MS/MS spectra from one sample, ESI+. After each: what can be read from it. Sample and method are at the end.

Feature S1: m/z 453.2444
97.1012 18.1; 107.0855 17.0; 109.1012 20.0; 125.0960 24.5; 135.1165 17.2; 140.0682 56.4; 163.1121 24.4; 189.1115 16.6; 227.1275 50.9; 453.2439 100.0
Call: Possibly a dimer of the ion at 227.1275. By mass alone: 135.1165 C10H15+, 109.1012 C8H13+, 107.0855 C8H11+, 97.1012 C7H13+. tR 4.3 min.

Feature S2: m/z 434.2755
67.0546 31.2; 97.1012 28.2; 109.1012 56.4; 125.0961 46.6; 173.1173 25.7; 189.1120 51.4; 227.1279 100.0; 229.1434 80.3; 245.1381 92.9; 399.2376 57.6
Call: Likely formula C21H36O8 ([M+NH4]+, ion C21H40NO8+). tR 4.2 min.
Peak assignments: 399.2376: C21H35O7+ (loss of H2O + NH3); 245.1381: C12H21O5+ (loss of C9H19NO3); 229.1434: C12H21O4+; 227.1279: C12H19O4+; 189.1120: C9H17O4+; 173.1173: C9H17O3+; 125.0961: C8H13O+; 109.1012: C8H13+; 97.1012: C7H13+; 67.0546: C5H7+

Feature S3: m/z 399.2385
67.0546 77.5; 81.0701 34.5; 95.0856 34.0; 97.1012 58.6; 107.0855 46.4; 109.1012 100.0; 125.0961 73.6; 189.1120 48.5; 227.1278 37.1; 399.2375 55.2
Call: By mass alone: 109.1012 C8H13+, 107.0855 C8H11+, 97.1012 C7H13+, 95.0856 C7H11+, 81.0701 C6H9+, 67.0546 C5H7+. tR 4.1 min.

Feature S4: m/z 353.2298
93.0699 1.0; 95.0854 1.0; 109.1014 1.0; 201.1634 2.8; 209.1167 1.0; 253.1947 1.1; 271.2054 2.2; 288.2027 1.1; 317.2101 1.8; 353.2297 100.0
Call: A weak lead: FA 18:1;O3, C18H34O5, [M+Na]+. This scan alone may not settle the call. tR 4.0 min.
Peak assignments: 353.2297: C18H34NaO5+ (precursor); 201.1634: C15H21+ (loss of C3H13NaO5); 109.1014: C8H13+; 95.0854: C7H11+; 93.0699: C7H9+

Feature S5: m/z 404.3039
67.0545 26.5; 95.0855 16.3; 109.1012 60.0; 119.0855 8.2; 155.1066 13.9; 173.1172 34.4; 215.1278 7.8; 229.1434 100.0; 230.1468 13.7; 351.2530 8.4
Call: By mass alone: 119.0855 C9H11+, 109.1012 C8H13+, 95.0855 C7H11+, 67.0545 C5H7+. tR 4.4 min.

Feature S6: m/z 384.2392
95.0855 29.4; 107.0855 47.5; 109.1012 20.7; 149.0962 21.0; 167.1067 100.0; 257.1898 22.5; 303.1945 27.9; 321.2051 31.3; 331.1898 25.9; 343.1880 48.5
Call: Likely formula C20H30O6 ([M+NH4]+, ion C20H34NO6+). This scan alone may not settle the call. tR 4.4 min.
Peak assignments: 331.1898: C20H27O4+ (loss of 2 H2O + NH3); 321.2051: C19H29O4+ (loss of CH5NO2); 303.1945: C19H27O3+ (loss of CH7NO3); 257.1898: C18H25O+ (loss of C2H9NO5); 167.1067: C10H15O2+; 149.0962: C10H13O+; 109.1012: C8H13+; 107.0855: C8H11+; 95.0855: C7H11+

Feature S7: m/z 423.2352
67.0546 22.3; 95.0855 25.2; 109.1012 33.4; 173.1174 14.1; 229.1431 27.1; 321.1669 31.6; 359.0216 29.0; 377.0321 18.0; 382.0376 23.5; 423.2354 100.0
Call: Ion formula probably C21H36NaO7+. This scan alone may not settle the call. tR 4.3 min.
Peak assignments: 423.2354: C21H36NaO7+ (precursor); 321.1669: C16H26NaO5+ (loss of C5H10O2); 229.1431: C12H21O4+ (loss of C9H15NaO3); 173.1174: C9H17O3+; 109.1012: C8H13+; 95.0855: C7H11+; 67.0546: C5H7+

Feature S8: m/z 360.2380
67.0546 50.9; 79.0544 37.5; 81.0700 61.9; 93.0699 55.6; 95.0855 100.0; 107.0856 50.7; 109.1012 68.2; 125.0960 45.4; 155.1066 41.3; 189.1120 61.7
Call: Ion formula probably C18H34NO6+. tR 4.2 min.
Peak assignments: 189.1120: C9H17O4+ (loss of C9H17NO2); 155.1066: C9H15O2+; 125.0960: C8H13O+; 109.1012: C8H13+; 107.0856: C8H11+; 95.0855: C7H11+; 93.0699: C7H9+; 81.0700: C6H9+; 79.0544: C6H7+; 67.0546: C5H7+

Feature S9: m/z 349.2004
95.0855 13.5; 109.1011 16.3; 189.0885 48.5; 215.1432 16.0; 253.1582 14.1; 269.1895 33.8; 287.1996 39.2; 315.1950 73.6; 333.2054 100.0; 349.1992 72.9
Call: Likely formula C20H28O5 ([M+H]+, ion C20H29O5+). tR 4.5 min.
Peak assignments: 349.1992: C20H29O5+ (precursor); 287.1996: C19H27O2+ (loss of CH2O3); 269.1895: C19H25O+ (loss of CH4O4); 253.1582: C18H21O+ (loss of C2H8O4); 215.1432: C15H19O+ (loss of C5H10O4); 109.1011: C8H13+; 95.0855: C7H11+

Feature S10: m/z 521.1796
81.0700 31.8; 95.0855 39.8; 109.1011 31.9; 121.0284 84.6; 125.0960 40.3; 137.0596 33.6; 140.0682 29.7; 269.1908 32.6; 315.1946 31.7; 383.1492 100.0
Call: The ion is C29H29O9+. This scan alone may not settle the call. tR 4.3 min.
Peak assignments: 383.1492: C22H23O6+ (loss of C7H6O3); 137.0596: C8H9O2+; 125.0960: C8H13O+; 121.0284: C7H5O2+; 109.1011: C8H13+; 95.0855: C7H11+; 81.0700: C6H9+

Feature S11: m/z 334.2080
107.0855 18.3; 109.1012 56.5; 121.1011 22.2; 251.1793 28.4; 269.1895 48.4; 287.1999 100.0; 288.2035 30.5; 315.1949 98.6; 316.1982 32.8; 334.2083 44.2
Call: Ion formula probably C20H29O4+. What was isolated is the M+1 isotope of that ion. tR 4.0 min.

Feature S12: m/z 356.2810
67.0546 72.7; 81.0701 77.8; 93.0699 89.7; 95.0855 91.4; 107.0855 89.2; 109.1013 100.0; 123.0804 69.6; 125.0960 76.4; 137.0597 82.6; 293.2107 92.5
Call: Ion formula probably C20H38NO4+. tR 4.3 min.
Peak assignments: 293.2107: C18H29O3+ (loss of C2H9NO); 137.0597: C8H9O2+; 125.0960: C8H13O+; 123.0804: C8H11O+; 109.1013: C8H13+; 107.0855: C8H11+; 95.0855: C7H11+; 93.0699: C7H9+; 81.0701: C6H9+; 67.0546: C5H7+

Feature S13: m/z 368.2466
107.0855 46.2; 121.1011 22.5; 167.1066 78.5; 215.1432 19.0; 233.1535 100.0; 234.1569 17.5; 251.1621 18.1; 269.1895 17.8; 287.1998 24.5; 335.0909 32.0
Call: By mass alone: 121.1011 C9H13+, 107.0855 C8H11+. tR 4.3 min.

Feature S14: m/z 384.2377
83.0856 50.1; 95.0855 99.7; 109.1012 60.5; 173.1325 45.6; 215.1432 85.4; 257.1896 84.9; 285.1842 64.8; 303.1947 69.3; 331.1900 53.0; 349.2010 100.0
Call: Ion formula probably C20H34NO6+. This scan alone may not settle the call. tR 4.0 min.
Peak assignments: 349.2010: C20H29O5+ (loss of H2O + NH3); 331.1900: C20H27O4+ (loss of 2 H2O + NH3); 303.1947: C19H27O3+ (loss of CH7NO3); 285.1842: C19H25O2+ (loss of CH9NO4); 257.1896: C18H25O+ (loss of C2H9NO5); 173.1325: C13H17+; 109.1012: C8H13+; 95.0855: C7H11+; 83.0856: C6H11+

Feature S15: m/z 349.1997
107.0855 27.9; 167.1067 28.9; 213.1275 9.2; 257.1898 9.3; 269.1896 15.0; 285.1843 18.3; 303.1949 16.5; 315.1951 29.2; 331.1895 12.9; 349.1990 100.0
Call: The ion is C20H29O5+. tR 4.3 min.
Peak assignments: 349.1990: C20H29O5+ (precursor); 331.1895: C20H27O4+ (loss of H2O); 303.1949: C19H27O3+ (loss of CH2O2); 285.1843: C19H25O2+ (loss of CH2O2 + H2O); 269.1896: C19H25O+ (loss of CH4O4); 257.1898: C18H25O+ (loss of C2H4O4); 213.1275: C15H17O+ (loss of C5H12O4); 167.1067: C10H15O2+ (loss of C10H14O3); 107.0855: C8H11+

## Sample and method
Organism: Mus musculus
Mass spectrometer: Q Exactive
Study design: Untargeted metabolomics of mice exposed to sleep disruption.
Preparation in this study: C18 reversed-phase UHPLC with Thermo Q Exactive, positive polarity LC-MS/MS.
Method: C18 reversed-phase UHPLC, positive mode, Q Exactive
Treatment: sleep disruption (group not specified)
Strain: C57BL/6N
Dataset: ONR MouseStudy
Keywords: Sleep disruption
Repository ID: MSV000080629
